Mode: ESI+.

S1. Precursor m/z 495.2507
495.2531(1000) C29H31N6O2+ (precursor); 437.2447(165) C27H29N6+ (C2H2O2 lost); 267.1620(136) C16H19N4+; 438.2450(49); 181.0544(40); 249.0797(38) C14H9N4O+; 337.1059(26) C21H13N4O+; 283.1587(25) C16H19N4O+; 261.1130(23); 268.1656(23); 267.1214(22) C15H15N4O+; 265.1257(22) C18H17O2+; 133.0681(20); 291.1070(19); 159.0860(18) C5H11N4O2+; 233.0795(18) C9H9N6O2+; 105.0350(18) C7H5O+
Assignment: Tentatively N#Cc1ncc2cc(COc3ccc(C(=O)NCc4cccnc4)cc3)n(CCC3CCCCC3)c2n1 (C29H30N6O2, [M+H]+). It comes off at 3.1 min.
Possible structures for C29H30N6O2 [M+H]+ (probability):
  N#Cc1ncc2cc(COc3ccc(C(=O)NCc4cccnc4)cc3)n(CCC3CCCCC3)c2n1, p=0.66
  other, p=0.34

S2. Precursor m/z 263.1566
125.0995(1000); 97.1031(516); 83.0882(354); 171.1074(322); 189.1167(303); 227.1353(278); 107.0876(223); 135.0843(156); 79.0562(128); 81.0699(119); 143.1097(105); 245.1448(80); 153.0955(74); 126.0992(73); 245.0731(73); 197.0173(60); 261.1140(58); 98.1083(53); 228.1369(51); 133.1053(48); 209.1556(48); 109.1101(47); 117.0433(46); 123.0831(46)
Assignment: Losses from the precursor: 2 H2O to 227.1353. Small ions: 107.0876 C8H11+, 97.1031 C7H13+, 79.0562 C6H7+. Formula: undetermined. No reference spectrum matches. It comes off at 3.4 min.

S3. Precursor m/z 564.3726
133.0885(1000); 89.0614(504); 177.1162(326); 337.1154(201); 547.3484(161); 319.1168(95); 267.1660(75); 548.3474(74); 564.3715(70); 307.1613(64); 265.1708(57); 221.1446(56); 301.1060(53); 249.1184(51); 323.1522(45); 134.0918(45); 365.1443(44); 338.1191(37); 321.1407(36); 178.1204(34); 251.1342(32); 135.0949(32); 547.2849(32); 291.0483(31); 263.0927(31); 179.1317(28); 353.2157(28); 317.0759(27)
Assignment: Losses from the precursor: NH3 to 547.3484. Small ions: 89.0614 C4H9O2+. Formula: undetermined. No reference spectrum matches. It comes off at 3.3 min.

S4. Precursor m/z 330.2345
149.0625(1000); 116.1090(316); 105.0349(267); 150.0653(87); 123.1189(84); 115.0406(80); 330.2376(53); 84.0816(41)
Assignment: Small ions: 123.1189 C9H15+, 116.1090 C6H14NO+. Formula: undetermined. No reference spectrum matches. It comes off at 2.9 min.

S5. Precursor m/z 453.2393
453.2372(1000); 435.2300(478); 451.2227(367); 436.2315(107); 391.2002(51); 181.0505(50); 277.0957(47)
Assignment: Losses from the precursor: H2O to 435.2300. Formula candidates: C26H33N2O5+, score 0.78; C22H39NaO6P+, score 0.08. The first would be C26H32N2O5 as [M+H]+. Assuming C26H33N2O5+: assigned ions: 435.2300 C26H31N2O4+, 391.2002 C24H27N2O3+, 277.0957 C17H13N2O2+, 181.0505 C9H9O4+. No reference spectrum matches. It comes off at 2.9 min.

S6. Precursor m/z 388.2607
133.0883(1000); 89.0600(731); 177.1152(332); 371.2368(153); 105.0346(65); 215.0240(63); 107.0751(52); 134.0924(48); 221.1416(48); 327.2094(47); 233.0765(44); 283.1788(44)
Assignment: Losses from the precursor: NH3 to 371.2368. Small ions: 89.0600 C4H9O2+. Formula: undetermined. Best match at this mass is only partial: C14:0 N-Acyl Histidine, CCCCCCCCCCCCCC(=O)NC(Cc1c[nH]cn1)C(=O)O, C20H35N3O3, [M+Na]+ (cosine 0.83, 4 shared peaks). It comes off at 2.8 min.

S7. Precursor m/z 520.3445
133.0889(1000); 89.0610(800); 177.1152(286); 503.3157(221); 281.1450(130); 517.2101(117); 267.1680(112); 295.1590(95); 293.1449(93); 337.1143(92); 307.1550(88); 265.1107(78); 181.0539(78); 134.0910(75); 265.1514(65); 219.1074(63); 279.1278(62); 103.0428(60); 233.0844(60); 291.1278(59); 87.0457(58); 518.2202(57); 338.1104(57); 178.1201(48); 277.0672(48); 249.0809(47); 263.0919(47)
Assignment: Losses from the precursor: NH3 to 503.3157. Small ions: 89.0610 C4H9O2+, 87.0457 C4H7O2+. Formula: undetermined. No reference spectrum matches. It comes off at 3.2 min.

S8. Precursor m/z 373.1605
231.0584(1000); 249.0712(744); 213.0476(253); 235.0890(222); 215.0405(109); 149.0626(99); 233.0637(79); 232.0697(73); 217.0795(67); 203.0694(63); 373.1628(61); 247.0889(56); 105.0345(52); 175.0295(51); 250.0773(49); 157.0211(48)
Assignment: Formula candidates: C20H25N2O3S+, score 0.24. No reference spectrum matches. It comes off at 3.1 min.

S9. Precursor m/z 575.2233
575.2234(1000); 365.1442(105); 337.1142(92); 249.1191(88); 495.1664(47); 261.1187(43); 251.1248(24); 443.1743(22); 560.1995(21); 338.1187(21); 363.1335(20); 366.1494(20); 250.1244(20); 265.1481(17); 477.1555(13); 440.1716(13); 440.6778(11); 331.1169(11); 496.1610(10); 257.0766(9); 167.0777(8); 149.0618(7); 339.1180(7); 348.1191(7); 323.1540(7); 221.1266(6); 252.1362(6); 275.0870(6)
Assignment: Best ion formula, uncertain: C31H36NaO9+. A better scan would help confirm this. It comes off at 3.3 min.

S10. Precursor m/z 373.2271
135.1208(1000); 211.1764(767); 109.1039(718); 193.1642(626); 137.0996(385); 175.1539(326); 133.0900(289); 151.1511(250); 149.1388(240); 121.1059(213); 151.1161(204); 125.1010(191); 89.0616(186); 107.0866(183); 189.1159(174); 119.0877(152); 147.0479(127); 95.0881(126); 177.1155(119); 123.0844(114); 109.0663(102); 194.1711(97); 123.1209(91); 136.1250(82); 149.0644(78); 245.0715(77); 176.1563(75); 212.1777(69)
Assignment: Losses from the precursor: C6H10O5 to 211.1764, C6H12O6 to 193.1642. Small ions: 149.1388 C5H17N4O+, 107.0866 C8H11+, 89.0616 C4H9O2+. Formula: undetermined. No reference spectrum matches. It comes off at 3.6 min.

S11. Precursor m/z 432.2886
133.0886(1000); 89.0607(685); 177.1163(328); 415.2651(223); 249.0697(125); 231.0550(63); 221.1433(59); 178.1177(58); 371.2341(57) C22H31N2O3+ (C2H7NO lost); 327.2015(45); 261.1151(44) C15H17O4+; 213.0459(40); 416.2746(39); 239.1544(37); 283.1756(36)
Assignment: Best ion formula, uncertain: C24H38N3O4+. A better scan would help confirm this. It comes off at 3.0 min.

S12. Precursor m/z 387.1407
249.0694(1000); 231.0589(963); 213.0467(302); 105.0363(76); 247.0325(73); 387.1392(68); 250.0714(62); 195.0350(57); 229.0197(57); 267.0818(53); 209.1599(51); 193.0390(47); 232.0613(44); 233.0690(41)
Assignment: Likely metal adduct ion. It comes off at 3.0 min.

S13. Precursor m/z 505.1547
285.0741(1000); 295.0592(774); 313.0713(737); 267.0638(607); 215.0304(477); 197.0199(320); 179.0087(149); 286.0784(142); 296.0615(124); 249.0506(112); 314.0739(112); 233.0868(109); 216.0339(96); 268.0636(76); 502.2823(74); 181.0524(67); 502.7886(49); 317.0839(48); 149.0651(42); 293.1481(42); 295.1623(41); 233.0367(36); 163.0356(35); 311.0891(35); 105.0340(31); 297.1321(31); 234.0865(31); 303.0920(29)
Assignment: Likely iron adduct ion: FeC17H34N2O10Na+. It comes off at 3.8 min.

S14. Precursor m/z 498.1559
185.0831(1000); 153.0576(178) C5H13O3S+; 186.0866(104); 251.0963(84) C10H19O5S+; 209.0836(77); 227.0944(75); 268.0749(71); 115.0392(69) C5H7O3+; 259.0691(65); 317.0893(63); 154.0644(59); 194.0604(58); 197.0816(46) C10H13O4+; 471.1156(46); 337.1112(41); 170.0586(40); 167.0742(39); 263.0955(38); 498.1533(37) C19H29N3NaO9S+ (precursor); 251.1285(36); 223.0518(36); 197.0149(33); 403.0975(32); 343.0756(31); 237.0342(28); 207.0688(28); 232.0686(27); 219.0194(27)
Assignment: Best ion formula, uncertain: C19H29N3NaO9S+. Another ion of the same compound would help confirm this. It comes off at 2.5 min.

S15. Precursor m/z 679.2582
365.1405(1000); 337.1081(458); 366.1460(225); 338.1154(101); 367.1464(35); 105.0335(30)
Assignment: Formula candidates: C33H43O15+, score 0.26; C40H39O10+, score 0.12. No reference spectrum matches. It comes off at 2.4 min.

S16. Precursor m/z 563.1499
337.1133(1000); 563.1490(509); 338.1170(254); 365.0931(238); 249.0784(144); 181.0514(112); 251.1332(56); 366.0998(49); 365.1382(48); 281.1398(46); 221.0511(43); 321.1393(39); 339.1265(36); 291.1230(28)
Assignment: Formula candidates: C18H32N2O16P+, score 0.13; C25H27N2O13+, score 0.11. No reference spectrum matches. It comes off at 3.2 min.

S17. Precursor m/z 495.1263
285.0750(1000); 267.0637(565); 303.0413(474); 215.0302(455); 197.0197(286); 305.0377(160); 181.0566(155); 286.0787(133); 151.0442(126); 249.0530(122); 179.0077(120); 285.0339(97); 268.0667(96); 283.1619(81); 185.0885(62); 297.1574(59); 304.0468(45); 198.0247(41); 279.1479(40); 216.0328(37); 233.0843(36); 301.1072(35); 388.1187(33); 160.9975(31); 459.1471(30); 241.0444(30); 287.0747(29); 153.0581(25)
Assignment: Formula candidates: C22H27N2O7S2+, score 0.14. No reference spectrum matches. It comes off at 3.8 min.

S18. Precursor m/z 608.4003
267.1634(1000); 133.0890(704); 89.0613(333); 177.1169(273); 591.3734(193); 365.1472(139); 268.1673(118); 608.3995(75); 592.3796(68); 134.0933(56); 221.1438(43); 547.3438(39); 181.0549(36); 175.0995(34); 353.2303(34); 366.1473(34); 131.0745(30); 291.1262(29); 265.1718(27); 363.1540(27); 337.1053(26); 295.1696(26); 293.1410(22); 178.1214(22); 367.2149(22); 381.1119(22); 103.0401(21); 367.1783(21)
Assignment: Losses from the precursor: NH3 to 591.3734. Small ions: 89.0613 C4H9O2+. Formula: undetermined. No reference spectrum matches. It comes off at 3.4 min.

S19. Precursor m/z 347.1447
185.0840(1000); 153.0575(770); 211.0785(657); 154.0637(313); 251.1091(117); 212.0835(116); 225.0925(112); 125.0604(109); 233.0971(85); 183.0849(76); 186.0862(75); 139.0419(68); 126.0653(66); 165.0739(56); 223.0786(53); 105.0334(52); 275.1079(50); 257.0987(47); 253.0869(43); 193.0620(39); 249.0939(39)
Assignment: Formula candidates: C18H23N2O3S+, score 0.12. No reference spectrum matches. It comes off at 2.5 min.

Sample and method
Organism or sample type: Homo sapiens
Mass spectrometer: maXis
Preparation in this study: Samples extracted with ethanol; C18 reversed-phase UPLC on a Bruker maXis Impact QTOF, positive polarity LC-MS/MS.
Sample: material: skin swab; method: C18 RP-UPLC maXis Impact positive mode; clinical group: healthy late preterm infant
